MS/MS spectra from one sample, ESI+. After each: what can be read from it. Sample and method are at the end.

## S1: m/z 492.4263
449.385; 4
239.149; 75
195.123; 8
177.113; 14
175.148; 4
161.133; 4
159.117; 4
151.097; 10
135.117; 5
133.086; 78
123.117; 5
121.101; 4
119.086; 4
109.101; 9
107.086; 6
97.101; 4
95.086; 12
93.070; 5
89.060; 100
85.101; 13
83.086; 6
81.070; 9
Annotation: C27H58NO6+; most likely C27H54O6 as [M+NH4]+. No structure assigned. Eluted at 11.5 min.
Assigned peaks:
- m/z 81.070 C6H9+
- m/z 83.086 C6H11+
- m/z 85.101 C6H13+
- m/z 93.070 C7H9+
- m/z 95.086 C7H11+
- m/z 107.086 C8H11+
- m/z 109.101 C8H13+
- m/z 119.086 C9H11+
- m/z 121.101 C9H13+
- m/z 123.117 C9H15+
- m/z 135.117 C10H15+
- m/z 151.097 C6H15O4+
- m/z 195.123 C8H19O5+
- m/z 239.149 C10H23O6+
- m/z 449.385 C25H53O6+ (loss of C2H5N)

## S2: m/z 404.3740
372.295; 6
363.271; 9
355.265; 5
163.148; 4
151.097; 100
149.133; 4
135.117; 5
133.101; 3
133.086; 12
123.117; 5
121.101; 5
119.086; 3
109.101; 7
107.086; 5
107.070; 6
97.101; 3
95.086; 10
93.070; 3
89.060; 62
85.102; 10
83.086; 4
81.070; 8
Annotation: Tentative composition C23H50NO4+. This ion alone may not settle the call. Eluted at 11.6 min.
Assigned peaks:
- m/z 81.070 C6H9+
- m/z 83.086 C6H11+
- m/z 85.102 C6H13+
- m/z 95.086 C7H11+
- m/z 107.070 C4H11O3+
- m/z 107.086 C8H11+
- m/z 109.101 C8H13+
- m/z 121.101 C9H13+
- m/z 123.117 C9H15+
- m/z 135.117 C10H15+
- m/z 151.097 C6H15O4+

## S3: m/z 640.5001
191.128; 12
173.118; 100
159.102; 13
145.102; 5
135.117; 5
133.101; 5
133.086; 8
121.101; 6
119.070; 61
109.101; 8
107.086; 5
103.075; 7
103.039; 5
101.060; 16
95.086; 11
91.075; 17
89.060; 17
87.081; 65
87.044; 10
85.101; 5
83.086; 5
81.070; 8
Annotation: C33H70NO10+; most likely C33H66O10 as [M+NH4]+. No structure assigned. This scan alone may not settle the call. Eluted at 11.6 min.
Assigned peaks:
- m/z 81.070 C6H9+
- m/z 83.086 C6H11+
- m/z 85.101 C6H13+
- m/z 87.044 C4H7O2+
- m/z 87.081 C5H11O+
- m/z 89.060 C4H9O2+
- m/z 91.075 C4H11O2+
- m/z 95.086 C7H11+
- m/z 101.060 C5H9O2+
- m/z 103.039 C4H7O3+
- m/z 103.075 C5H11O2+
- m/z 107.086 C8H11+
- m/z 109.101 C8H13+
- m/z 119.070 C5H11O3+
- m/z 121.101 C9H13+
- m/z 135.117 C10H15+
- m/z 145.102 C11H13+
- m/z 159.102 C8H15O3+
- m/z 173.118 C9H17O3+
- m/z 191.128 C9H19O4+

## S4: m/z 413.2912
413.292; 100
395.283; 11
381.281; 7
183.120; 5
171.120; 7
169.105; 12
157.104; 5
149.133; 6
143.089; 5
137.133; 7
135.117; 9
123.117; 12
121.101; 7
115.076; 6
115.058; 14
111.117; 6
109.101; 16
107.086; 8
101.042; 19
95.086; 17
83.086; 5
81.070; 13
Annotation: By mass alone: 149.133 C11H17+, 137.133 C10H17+, 135.117 C10H15+, 123.117 C9H15+, 121.101 C9H13+, 115.076 C6H11O2+, 111.117 C8H15+, 109.101 C8H13+, 107.086 C8H11+, 95.086 C7H11+, 83.086 C6H11+, 81.070 C6H9+. Eluted at 11.7 min.

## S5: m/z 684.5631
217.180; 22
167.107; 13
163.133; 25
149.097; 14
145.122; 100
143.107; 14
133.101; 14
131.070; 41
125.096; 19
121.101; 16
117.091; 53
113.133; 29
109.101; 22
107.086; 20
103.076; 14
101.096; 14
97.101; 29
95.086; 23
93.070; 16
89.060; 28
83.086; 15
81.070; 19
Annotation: Tentative composition C36H78NO10+. Eluted at 11.7 min.
Chance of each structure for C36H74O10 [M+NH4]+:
- OCCCCOCCCCOCCCCOCCCCOCCCCOCCCCOCCCCOCCCCOCCCCO (11%)
- something else (89%)
Assigned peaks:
- m/z 81.070 C6H9+
- m/z 83.086 C6H11+
- m/z 93.070 C7H9+
- m/z 95.086 C7H11+
- m/z 97.101 C7H13+
- m/z 101.096 C6H13O+
- m/z 103.076 C5H11O2+
- m/z 107.086 C8H11+
- m/z 109.101 C8H13+
- m/z 113.133 C8H17+
- m/z 117.091 C6H13O2+
- m/z 121.101 C9H13+
- m/z 125.096 C8H13O+
- m/z 131.070 C6H11O3+
- m/z 143.107 C8H15O2+
- m/z 145.122 C8H17O2+
- m/z 149.097 C10H13O+
- m/z 163.133 C8H19O3+
- m/z 167.107 C10H15O2+
- m/z 217.180 C12H25O3+

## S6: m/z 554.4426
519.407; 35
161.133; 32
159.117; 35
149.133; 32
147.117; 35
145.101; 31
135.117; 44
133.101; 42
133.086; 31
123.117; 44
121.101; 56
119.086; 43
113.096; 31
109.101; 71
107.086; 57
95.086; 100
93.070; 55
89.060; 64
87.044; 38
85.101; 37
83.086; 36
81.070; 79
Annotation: Tentative composition C32H60NO6+. This spectrum alone may not be enough to confirm it. Eluted at 11.7 min.
Assigned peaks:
- m/z 81.070 C6H9+
- m/z 83.086 C6H11+
- m/z 85.101 C6H13+
- m/z 87.044 C4H7O2+
- m/z 93.070 C7H9+
- m/z 95.086 C7H11+
- m/z 107.086 C8H11+
- m/z 109.101 C8H13+
- m/z 113.096 C7H13O+
- m/z 119.086 C9H11+
- m/z 121.101 C9H13+
- m/z 123.117 C9H15+
- m/z 135.117 C10H15+
- m/z 145.101 C11H13+
- m/z 147.117 C11H15+
- m/z 149.133 C11H17+
- m/z 159.117 C12H15+
- m/z 161.133 C12H17+
- m/z 519.407 C32H55O5+ (loss of H2O + NH3)

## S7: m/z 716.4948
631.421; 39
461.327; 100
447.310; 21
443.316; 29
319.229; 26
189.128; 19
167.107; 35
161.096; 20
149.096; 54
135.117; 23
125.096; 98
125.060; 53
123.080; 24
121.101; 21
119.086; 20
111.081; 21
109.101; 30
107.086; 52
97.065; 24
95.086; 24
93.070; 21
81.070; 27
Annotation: The ion is C38H70NO11+. Eluted at 11.8 min.
Assigned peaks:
- m/z 81.070 C6H9+
- m/z 93.070 C7H9+
- m/z 95.086 C7H11+
- m/z 97.065 C6H9O+
- m/z 107.086 C8H11+
- m/z 109.101 C8H13+
- m/z 111.081 C7H11O+
- m/z 119.086 C9H11+
- m/z 121.101 C9H13+
- m/z 123.080 C8H11O+
- m/z 125.060 C7H9O2+
- m/z 125.096 C8H13O+
- m/z 135.117 C10H15+
- m/z 149.096 C10H13O+
- m/z 161.096 C11H13O+
- m/z 167.107 C10H15O2+
- m/z 189.128 C13H17O+
- m/z 631.421 C37H59O8+ (loss of CH11NO3)

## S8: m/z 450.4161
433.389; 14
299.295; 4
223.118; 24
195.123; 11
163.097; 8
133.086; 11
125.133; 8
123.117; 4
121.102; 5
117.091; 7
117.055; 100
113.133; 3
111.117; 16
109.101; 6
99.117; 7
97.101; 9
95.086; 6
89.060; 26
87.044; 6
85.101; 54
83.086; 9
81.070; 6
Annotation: Mass differences fit NH3 to 433.389. By mass alone: 163.097 C7H15O4+, 125.133 C9H17+, 117.091 C6H13O2+, 117.055 C5H9O3+, 111.117 C8H15+, 109.101 C8H13+, 99.117 C7H15+, 97.101 C7H13+, 95.086 C7H11+, 89.060 C4H9O2+, 87.044 C4H7O2+, 85.101 C6H13+, 83.086 C6H11+, 81.070 C6H9+. Often a marker: 89.060 (polyethylene glycol unit); isomers are possible. Eluted at 11.8 min.

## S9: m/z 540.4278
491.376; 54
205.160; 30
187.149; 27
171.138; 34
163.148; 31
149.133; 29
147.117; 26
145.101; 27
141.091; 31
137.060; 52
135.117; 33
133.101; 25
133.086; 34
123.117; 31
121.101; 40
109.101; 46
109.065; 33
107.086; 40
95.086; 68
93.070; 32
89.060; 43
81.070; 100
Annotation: By mass alone: 171.138 C10H19O2+, 163.148 C12H19+, 149.133 C11H17+, 147.117 C11H15+, 145.101 C11H13+, 141.091 C8H13O2+, 137.060 C8H9O2+, 135.117 C10H15+, 123.117 C9H15+, 121.101 C9H13+, 109.101 C8H13+, 109.065 C7H9O+, 107.086 C8H11+, 95.086 C7H11+, 93.070 C7H9+, 89.060 C4H9O2+, 81.070 C6H9+. Often a marker: 89.060 (polyethylene glycol unit); isomers are possible. Eluted at 11.9 min.

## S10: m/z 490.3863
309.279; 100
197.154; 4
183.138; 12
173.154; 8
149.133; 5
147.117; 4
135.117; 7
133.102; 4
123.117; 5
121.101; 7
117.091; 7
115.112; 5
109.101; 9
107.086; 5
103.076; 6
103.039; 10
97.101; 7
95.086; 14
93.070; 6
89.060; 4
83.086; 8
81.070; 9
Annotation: By mass alone: 173.154 C10H21O2+, 149.133 C11H17+, 135.117 C10H15+, 123.117 C9H15+, 121.101 C9H13+, 117.091 C6H13O2+, 109.101 C8H13+, 107.086 C8H11+, 103.076 C5H11O2+, 103.039 C4H7O3+, 97.101 C7H13+, 95.086 C7H11+, 93.070 C7H9+, 83.086 C6H11+, 81.070 C6H9+. Eluted at 11.9 min.

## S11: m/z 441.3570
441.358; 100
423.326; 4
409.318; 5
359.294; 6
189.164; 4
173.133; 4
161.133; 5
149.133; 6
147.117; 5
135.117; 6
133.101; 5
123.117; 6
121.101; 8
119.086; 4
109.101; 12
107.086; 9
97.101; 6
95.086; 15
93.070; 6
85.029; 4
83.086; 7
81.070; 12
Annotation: By mass alone: 173.133 C13H17+, 161.133 C12H17+, 149.133 C11H17+, 147.117 C11H15+, 135.117 C10H15+, 123.117 C9H15+, 121.101 C9H13+, 119.086 C9H11+, 109.101 C8H13+, 107.086 C8H11+, 97.101 C7H13+, 95.086 C7H11+, 93.070 C7H9+, 85.029 C4H5O2+, 83.086 C6H11+, 81.070 C6H9+. Candidate ion formulas, none certain: C26H49O5+ (score 0.43, explains 91%). Eluted at 11.9 min.

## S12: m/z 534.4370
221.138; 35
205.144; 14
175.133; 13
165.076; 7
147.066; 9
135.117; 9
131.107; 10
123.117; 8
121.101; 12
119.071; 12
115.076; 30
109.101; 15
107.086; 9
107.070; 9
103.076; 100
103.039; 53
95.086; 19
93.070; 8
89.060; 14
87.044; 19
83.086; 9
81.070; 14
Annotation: C29H60NO7+; most likely C29H56O7 as [M+NH4]+. No structure assigned. Eluted at 11.9 min.
Assigned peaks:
- m/z 81.070 C6H9+
- m/z 83.086 C6H11+
- m/z 87.044 C4H7O2+
- m/z 93.070 C7H9+
- m/z 95.086 C7H11+
- m/z 103.039 C4H7O3+
- m/z 103.076 C5H11O2+
- m/z 107.070 C4H11O3+
- m/z 107.086 C8H11+
- m/z 109.101 C8H13+
- m/z 115.076 C6H11O2+
- m/z 119.071 C5H11O3+
- m/z 121.101 C9H13+
- m/z 123.117 C9H15+
- m/z 131.107 C7H15O2+
- m/z 135.117 C10H15+
- m/z 147.066 C6H11O4+
- m/z 165.076 C6H13O5+
- m/z 175.133 C9H19O3+
- m/z 205.144 C10H21O4+

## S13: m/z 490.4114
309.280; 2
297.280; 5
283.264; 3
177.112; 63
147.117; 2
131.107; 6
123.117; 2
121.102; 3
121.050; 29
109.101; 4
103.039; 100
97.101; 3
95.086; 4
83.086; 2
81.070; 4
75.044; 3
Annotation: Tentative composition C27H56NO6+. Eluted at 12.0 min.
Assigned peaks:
- m/z 95.086 C7H11+
- m/z 103.039 C4H7O3+
- m/z 121.050 C4H9O4+
- m/z 131.107 C7H15O2+
- m/z 297.280 C19H37O2+

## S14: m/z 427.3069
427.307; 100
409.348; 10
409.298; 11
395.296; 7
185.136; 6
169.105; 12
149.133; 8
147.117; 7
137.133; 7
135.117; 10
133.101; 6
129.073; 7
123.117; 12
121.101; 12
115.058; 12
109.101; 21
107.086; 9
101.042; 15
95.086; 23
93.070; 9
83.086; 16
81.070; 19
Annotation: Candidate ion formulas, none certain: C25H47OS2+ (score 0.54, explains 87%); C24H43O6+ (score 0.38, explains 66%); C25H39N4O2+ (score 0.08, explains 66%). Assuming C25H47OS2+: assigned ions: 185.136 C11H21S+, 169.105 C10H17S+, 149.133 C11H17+, 147.117 C11H15+, 137.133 C10H17+, 135.117 C10H15+, 129.073 C7H13S+, 123.117 C9H15+, 121.101 C9H13+, 115.058 C6H11S+, 109.101 C8H13+, 107.086 C8H11+, 101.042 C5H9S+, 95.086 C7H11+, 93.070 C7H9+, 83.086 C6H11+, 81.070 C6H9+. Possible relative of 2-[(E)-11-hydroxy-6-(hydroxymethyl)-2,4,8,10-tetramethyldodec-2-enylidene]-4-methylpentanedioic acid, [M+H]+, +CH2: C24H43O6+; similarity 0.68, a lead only. Eluted at 12.0 min.

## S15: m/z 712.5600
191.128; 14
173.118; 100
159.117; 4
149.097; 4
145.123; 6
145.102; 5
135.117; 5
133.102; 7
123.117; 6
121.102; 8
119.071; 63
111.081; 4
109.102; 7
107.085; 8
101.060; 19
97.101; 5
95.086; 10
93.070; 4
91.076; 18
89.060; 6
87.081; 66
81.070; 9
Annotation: By mass alone: 173.118 C9H17O3+, 145.123 C8H17O2+, 135.117 C10H15+, 123.117 C9H15+, 121.102 C9H13+, 119.071 C5H11O3+, 109.102 C8H13+, 107.085 C8H11+, 101.060 C5H9O2+, 95.086 C7H11+, 91.076 C4H11O2+, 89.060 C4H9O2+, 87.081 C5H11O+, 81.070 C6H9+. Eluted at 12.0 min.

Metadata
Source given for the study: environmental samples
Instrument: Q Exactive
Study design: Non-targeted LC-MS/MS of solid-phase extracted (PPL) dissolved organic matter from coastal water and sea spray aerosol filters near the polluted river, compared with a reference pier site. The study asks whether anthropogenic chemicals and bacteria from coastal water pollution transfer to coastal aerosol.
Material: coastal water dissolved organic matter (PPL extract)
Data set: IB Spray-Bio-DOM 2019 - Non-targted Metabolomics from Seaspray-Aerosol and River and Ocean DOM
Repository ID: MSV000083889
